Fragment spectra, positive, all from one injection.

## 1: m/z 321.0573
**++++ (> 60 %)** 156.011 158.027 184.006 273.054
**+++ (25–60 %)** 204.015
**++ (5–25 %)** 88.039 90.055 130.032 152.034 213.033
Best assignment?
Likely formula C11H16N2O5S2 ([M+H]+, ion C11H17N2O5S2+). Retention time: 5.4 min.
Peak assignments: 88.039 = C3H6NO2+; 90.055 = C3H8NO2+; 130.032 = C5H8NOS+; 152.034 = C7H6NO3+; 156.011 = C6H6NO2S+; 158.027 = C6H8NO2S+; 184.006 = C7H6NO3S+; 204.015 = C7H10NO2S2+; 213.033 = C8H9N2O3S+; 273.054 = C10H13N2O5S+ loss of CH4S

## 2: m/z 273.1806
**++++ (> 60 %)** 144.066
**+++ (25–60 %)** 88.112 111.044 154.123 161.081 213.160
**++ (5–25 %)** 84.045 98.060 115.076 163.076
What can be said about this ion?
Ion formula probably C13H25N2O4+. Retention time: 5.3 min.
Peak assignments: 84.045 = C4H6NO+; 88.112 = C5H14N+; 98.060 = C5H8NO+; 111.044 = C6H7O2+; 115.076 = C6H11O2+; 144.066 = C6H10NO3+; 154.123 = C9H16NO+; 161.081 = C7H13O4+; 163.076 = C10H11O2+; 213.160 = C11H21N2O2+ loss of C2H4O2

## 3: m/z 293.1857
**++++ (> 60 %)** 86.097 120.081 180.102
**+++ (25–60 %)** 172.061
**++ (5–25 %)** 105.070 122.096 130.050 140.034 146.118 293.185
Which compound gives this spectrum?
[M+H]+ of C16H24N2O3; a weak lead is COC(=O)C(Cc1ccccc1)NC(=O)C(N)CC(C)C or something close to it. Class: Carboxylic acids and derivatives. Retention time: 5.4 min.
Chance of each structure for C16H24N2O3 [M+H]+: COC(=O)C(Cc1ccccc1)NC(=O)C(N)CC(C)C 39%; none of these 61%
Peak assignments: 86.097 = C5H12N+; 105.070 = C8H9+; 120.081 = C8H10N+; 122.096 = C8H12N+; 130.050 = C5H8NO3+; 140.034 = C6H6NO3+; 146.118 = C7H16NO2+; 180.102 = C10H14NO2+; 293.185 = precursor

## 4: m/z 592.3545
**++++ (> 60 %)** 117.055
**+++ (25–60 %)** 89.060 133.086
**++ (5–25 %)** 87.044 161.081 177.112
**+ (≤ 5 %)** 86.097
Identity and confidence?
[M+NH4]+ of C25H50O14, probably COC(=O)COCCOCCOCCOCCOCCOCCOCCOCCOCCOCCOCCO. Class: Carboxylic acids and derivatives. Retention time: 5.1 min.
Chance of each structure for C25H50O14 [M+NH4]+: COC(=O)COCCOCCOCCOCCOCCOCCOCCOCCOCCOCCOCCO 74%; none of these 26%
Peak assignments: 87.044 = C4H7O2+; 89.060 = C4H9O2+ from *CCOCCO; 117.055 = C5H9O3+; 133.086 = C6H13O3+ from *CCOCCOCCO; 161.081 = C7H13O4+; 177.112 = C8H17O4+ from *CCOCCOCCOCCO

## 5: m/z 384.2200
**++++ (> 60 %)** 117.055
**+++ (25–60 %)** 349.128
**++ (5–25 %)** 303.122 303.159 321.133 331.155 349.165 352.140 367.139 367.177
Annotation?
Likely calcium adduct ion: CaC16H39NO4Cl+. Retention time: 5.3 min.

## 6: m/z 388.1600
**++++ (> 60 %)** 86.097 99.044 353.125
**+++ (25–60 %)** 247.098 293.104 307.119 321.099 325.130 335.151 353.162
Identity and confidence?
Ion formula C17H26NO9+; adduct and structure open. A better scan would help confirm this. Retention time: 5.1 min.

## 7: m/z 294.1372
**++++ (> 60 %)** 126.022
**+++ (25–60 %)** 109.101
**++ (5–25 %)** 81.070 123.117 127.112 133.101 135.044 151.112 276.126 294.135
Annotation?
Tentatively the lipid FA 10:1;O amide of taurine (C12H23NO5S, [M+H]+). Retention time: 5.1 min.
Peak assignments: 81.070 = C6H9+; 109.101 = C8H13+; 123.117 = C9H15+; 126.022 = C2H8NO3S+; 127.112 = C8H15O+; 133.101 = C10H13+; 135.044 = C8H7O2+; 151.112 = C10H15O+; 276.126 = C12H22NO4S+ loss of H2O; 294.135 = precursor

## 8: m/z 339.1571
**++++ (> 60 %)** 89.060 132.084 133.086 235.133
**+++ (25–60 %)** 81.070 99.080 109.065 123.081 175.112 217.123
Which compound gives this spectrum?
By mass alone: 133.086 C6H13O3+, 123.081 C8H11O+, 109.065 C7H9O+, 99.080 C6H11O+, 89.060 C4H9O2+, 81.070 C6H9+. Often a marker: 133.086 (polyethylene glycol unit), 89.060 (polyethylene glycol unit); isomers are possible. No confident formula. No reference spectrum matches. Retention time: 5.2 min.

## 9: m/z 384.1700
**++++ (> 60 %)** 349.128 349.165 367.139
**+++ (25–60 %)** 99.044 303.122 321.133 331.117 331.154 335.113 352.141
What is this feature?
Likely metal adduct ion. Retention time: 5.2 min.

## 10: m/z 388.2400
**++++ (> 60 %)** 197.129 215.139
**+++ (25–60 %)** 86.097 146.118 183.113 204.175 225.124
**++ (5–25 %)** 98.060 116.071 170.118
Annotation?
By mass alone: 170.118 C9H16NO2+, 146.118 C7H16NO2+, 116.071 C5H10NO2+, 98.060 C5H8NO+, 86.097 C5H12N+. Often a marker: 86.097 (leucine or isoleucine immonium); isomers are possible. No confident formula. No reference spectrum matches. Retention time: 5.3 min.

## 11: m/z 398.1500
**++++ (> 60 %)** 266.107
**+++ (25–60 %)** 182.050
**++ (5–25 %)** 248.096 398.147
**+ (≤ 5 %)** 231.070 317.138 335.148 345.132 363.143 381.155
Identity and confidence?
[M+H]+ of C16H23N5O5S; a weak lead is 2-Methylthioribosyl-trans-zeatin, CSc1nc(NCC=C(C)CO)c2ncn(C3OC(CO)C(O)C3O)c2n1 or something close to it. Retention time: 5.1 min.
Chance of each structure for C16H23N5O5S [M+H]+: 2-Methylthioribosyl-trans-zeatin, CSc1nc(NCC=C(C)CO)c2ncn(C3OC(CO)C(O)C3O)c2n1 27%; none of these 73%
Peak assignments: 182.050 = C6H8N5S+; 248.096 = C11H14N5S+; 266.107 = C11H16N5OS+; 398.147 = precursor

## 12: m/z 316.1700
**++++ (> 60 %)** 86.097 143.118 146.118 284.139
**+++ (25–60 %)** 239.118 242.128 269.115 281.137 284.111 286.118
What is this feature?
By mass alone: 146.118 C7H16NO2+, 143.118 C7H15N2O+, 86.097 C5H12N+. Often a marker: 86.097 (leucine or isoleucine immonium); isomers are possible. No confident formula. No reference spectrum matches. Retention time: 5.1 min.

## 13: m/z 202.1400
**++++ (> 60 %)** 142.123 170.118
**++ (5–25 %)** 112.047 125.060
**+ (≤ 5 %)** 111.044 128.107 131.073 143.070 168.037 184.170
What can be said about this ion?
No confident formula. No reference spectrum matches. Retention time: 5.2 min.

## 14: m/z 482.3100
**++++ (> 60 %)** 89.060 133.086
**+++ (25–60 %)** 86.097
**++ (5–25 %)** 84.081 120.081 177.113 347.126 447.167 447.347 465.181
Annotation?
By mass alone: 133.086 C6H13O3+, 120.081 C8H10N+, 89.060 C4H9O2+, 86.097 C5H12N+, 84.081 C5H10N+. Often a marker: 133.086 (polyethylene glycol unit), 120.081 (phenylalanine immonium), 89.060 (polyethylene glycol unit); isomers are possible. No confident formula. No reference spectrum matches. Retention time: 5.2 min.

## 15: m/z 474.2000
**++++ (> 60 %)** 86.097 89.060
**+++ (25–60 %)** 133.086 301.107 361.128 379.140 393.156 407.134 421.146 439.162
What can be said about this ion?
Likely metal adduct ion. Retention time: 5.2 min.

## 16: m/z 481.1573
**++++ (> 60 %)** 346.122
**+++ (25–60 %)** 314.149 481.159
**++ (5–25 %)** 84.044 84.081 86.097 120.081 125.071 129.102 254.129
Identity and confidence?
By mass alone: 129.102 C6H13N2O+, 125.071 C6H9N2O+, 120.081 C8H10N+, 86.097 C5H12N+, 84.081 C5H10N+, 84.044 C4H6NO+. Often a marker: 120.081 (phenylalanine immonium); isomers are possible. Tentative formulas, best first: C21H29N4O5S2+ 0.09. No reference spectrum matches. Retention time: 5.2 min.

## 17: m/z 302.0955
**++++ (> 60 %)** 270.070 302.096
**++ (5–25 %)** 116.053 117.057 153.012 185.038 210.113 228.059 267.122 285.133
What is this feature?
Likely formula C15H15N3O2S ([M+H]+, ion C15H16N3O2S+). A better scan would help confirm this. Retention time: 5.1 min.
Peak assignments: 116.053 = C5H10NS+; 117.057 = C8H7N+•; 153.012 = C6H5N2OS+; 185.038 = C7H9N2O2S+; 228.059 = C12H10N3S+ loss of C3H6O2; 270.070 = C14H12N3OS+ loss of CH4O; 302.096 = precursor

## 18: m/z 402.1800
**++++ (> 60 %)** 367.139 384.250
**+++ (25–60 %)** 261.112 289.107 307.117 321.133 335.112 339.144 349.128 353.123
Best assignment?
Likely metal adduct ion. Retention time: 5.4 min.

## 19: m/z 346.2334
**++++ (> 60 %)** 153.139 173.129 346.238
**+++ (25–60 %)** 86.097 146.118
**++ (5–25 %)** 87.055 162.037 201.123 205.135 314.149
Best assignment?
By mass alone: 173.129 C8H17N2O2+, 153.139 C9H17N2+, 146.118 C7H16NO2+, 87.055 C3H7N2O+, 86.097 C5H12N+. Often a marker: 86.097 (leucine or isoleucine immonium); isomers are possible. Tentative formulas, best first: C16H32N3O5+ 0.36. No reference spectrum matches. Retention time: 5.2 min.

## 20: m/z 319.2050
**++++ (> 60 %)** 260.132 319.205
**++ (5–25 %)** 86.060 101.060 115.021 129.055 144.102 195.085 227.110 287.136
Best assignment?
Neutral losses: C3H9N to 260.132. By mass alone: 144.102 C7H14NO2+, 129.055 C6H9O3+, 101.060 C5H9O2+, 86.060 C4H8NO+. No confident formula. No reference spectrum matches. Retention time: 5.4 min.

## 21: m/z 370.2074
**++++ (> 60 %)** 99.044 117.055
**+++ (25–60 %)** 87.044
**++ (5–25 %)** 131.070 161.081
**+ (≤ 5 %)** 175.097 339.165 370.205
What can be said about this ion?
[M+NH4]+ of C15H28O9; a weak lead is COC(=O)CCOCCOCCOCCOCCOCCC(=O)O or something close to it. Class: Carboxylic acids and derivatives. Retention time: 5.2 min.
Chance of each structure for C15H28O9 [M+NH4]+: COC(=O)CCOCCOCCOCCOCCOCCC(=O)O 36%; COC(=O)CCOCCOCCOCCOCCOCC(=O)OC 16%; none of these 48%
Peak assignments: 87.044 = C4H7O2+; 99.044 = C5H7O2+; 117.055 = C5H9O3+; 131.070 = C6H11O3+; 161.081 = C7H13O4+; 370.205 = precursor

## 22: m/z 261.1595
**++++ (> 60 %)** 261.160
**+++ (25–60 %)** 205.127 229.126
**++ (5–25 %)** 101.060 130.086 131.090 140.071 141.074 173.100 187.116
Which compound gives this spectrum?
By mass alone: 140.071 C7H10NO2+, 130.086 C6H12NO2+, 101.060 C5H9O2+. No confident formula. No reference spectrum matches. Retention time: 5.3 min.

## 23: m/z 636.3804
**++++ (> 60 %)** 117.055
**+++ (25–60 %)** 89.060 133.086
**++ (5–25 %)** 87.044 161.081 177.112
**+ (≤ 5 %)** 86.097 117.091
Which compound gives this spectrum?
[M+NH4]+ of C27H54O15, probably COC(=O)COCCOCCOCCOCCOCCOCCOCCOCCOCCOCCOCCOCCO. Class: Carboxylic acids and derivatives. Retention time: 5.2 min.
Chance of each structure for C27H54O15 [M+NH4]+: COC(=O)COCCOCCOCCOCCOCCOCCOCCOCCOCCOCCOCCOCCO 73%; O=C(O)CCOCCOCCOCCOCCOCCOCCOCCOCCOCCOCCOCCOCCO 6%; none of these 21%
Peak assignments: 87.044 = C4H7O2+; 89.060 = C4H9O2+ from *CCOCCO; 117.055 = C5H9O3+; 133.086 = C6H13O3+ from *CCOCCOCCO; 161.081 = C7H13O4+; 177.112 = C8H17O4+ from *CCOCCOCCOCCO

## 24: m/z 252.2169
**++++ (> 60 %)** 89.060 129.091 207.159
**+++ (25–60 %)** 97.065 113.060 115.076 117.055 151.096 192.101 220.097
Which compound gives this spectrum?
Likely formula C12H26O4 ([M+NH4]+, ion C12H30NO4+). Class: Organooxygen compounds. A better scan would help confirm this. Retention time: 5.3 min.
Peak assignments: 89.060 = C4H9O2+; 97.065 = C6H9O+; 113.060 = C6H9O2+; 115.076 = C6H11O2+; 117.055 = C5H9O3+; 129.091 = C7H13O2+; 151.096 = C6H15O4+; 207.159 = C10H23O4+ loss of C2H7N

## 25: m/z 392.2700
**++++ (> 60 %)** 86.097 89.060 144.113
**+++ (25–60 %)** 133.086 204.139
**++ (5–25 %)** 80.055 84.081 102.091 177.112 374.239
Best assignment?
By mass alone: 144.113 C6H14N3O+, 133.086 C6H13O3+, 102.091 C5H12NO+, 89.060 C4H9O2+, 86.097 C5H12N+, 84.081 C5H10N+. Often a marker: 133.086 (polyethylene glycol unit), 89.060 (polyethylene glycol unit), 86.097 (leucine or isoleucine immonium); isomers are possible. No confident formula. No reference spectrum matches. Retention time: 5.1 min.

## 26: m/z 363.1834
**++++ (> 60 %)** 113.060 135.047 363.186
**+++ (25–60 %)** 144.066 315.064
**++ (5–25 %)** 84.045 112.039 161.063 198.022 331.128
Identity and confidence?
By mass alone: 144.066 C6H10NO3+, 113.060 C6H9O2+, 112.039 C5H6NO2+, 84.045 C4H6NO+. No confident formula. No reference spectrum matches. Retention time: 5.4 min.

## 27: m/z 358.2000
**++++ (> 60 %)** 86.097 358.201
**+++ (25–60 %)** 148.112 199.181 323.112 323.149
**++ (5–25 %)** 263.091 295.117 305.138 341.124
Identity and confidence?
By mass alone: 148.112 C10H14N+, 86.097 C5H12N+. Often a marker: 86.097 (leucine or isoleucine immonium); isomers are possible. No confident formula. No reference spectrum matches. Retention time: 5.2 min.

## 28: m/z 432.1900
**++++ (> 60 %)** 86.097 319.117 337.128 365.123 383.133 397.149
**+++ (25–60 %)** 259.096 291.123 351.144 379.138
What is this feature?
By mass alone: 86.097 C5H12N+. Often a marker: 86.097 (leucine or isoleucine immonium); isomers are possible. No confident formula. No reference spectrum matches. Retention time: 5.4 min.

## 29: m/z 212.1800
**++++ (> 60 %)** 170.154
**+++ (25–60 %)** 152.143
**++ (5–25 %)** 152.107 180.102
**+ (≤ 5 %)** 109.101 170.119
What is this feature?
No confident formula. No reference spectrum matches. Retention time: 5.2 min.

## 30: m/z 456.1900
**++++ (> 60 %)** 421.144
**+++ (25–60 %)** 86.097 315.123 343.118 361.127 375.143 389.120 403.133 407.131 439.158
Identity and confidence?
By mass alone: 86.097 C5H12N+. Often a marker: 86.097 (leucine or isoleucine immonium); isomers are possible. No confident formula. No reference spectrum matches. Retention time: 5.3 min.

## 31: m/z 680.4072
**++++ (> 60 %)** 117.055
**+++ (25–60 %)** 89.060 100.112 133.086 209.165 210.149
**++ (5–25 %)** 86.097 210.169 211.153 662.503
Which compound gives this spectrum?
Ion formula probably C29H62NO16+. Retention time: 5.4 min.
Peak assignments: 89.060 = C4H9O2+; 117.055 = C5H9O3+; 133.086 = C6H13O3+; 210.149 = C12H20NO2+

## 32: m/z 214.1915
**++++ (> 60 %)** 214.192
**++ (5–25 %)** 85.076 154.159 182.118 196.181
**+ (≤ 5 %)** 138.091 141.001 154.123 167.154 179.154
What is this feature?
Likely formula C11H23N3O ([M+H]+, ion C11H24N3O+). A better scan would help confirm this. Retention time: 5.2 min.
Peak assignments: 85.076 = C4H9N2+; 154.123 = C9H16NO+ loss of C2H8N2; 154.159 = C10H20N+ loss of CH4N2O; 167.154 = C10H19N2+ loss of CH5NO; 179.154 = C11H19N2+ loss of H2O + NH3; 196.181 = C11H22N3+ loss of H2O; 214.192 = precursor

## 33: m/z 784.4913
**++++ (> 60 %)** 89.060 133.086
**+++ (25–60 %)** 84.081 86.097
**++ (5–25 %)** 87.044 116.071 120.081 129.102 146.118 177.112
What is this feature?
Ion formula probably C34H74NO18+. Class: Organooxygen compounds. Retention time: 5.1 min.
Peak assignments: 87.044 = C4H7O2+; 89.060 = C4H9O2+; 133.086 = C6H13O3+; 177.112 = C8H17O4+

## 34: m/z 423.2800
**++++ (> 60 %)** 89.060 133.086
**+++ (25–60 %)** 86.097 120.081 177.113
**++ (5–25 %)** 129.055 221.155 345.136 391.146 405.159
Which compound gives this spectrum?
By mass alone: 133.086 C6H13O3+, 129.055 C6H9O3+, 120.081 C8H10N+, 89.060 C4H9O2+, 86.097 C5H12N+. Often a marker: 133.086 (polyethylene glycol unit), 120.081 (phenylalanine immonium), 89.060 (polyethylene glycol unit); isomers are possible. No confident formula. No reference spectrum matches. Retention time: 5.2 min.

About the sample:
Source given for the study: environmental samples
Instrument: Q Exactive
Extract: solid-phase extraction (PPL)
Setting: coral reef, Moorea
Material: reef seawater dissolved organic matter (PPL extract)
Dataset: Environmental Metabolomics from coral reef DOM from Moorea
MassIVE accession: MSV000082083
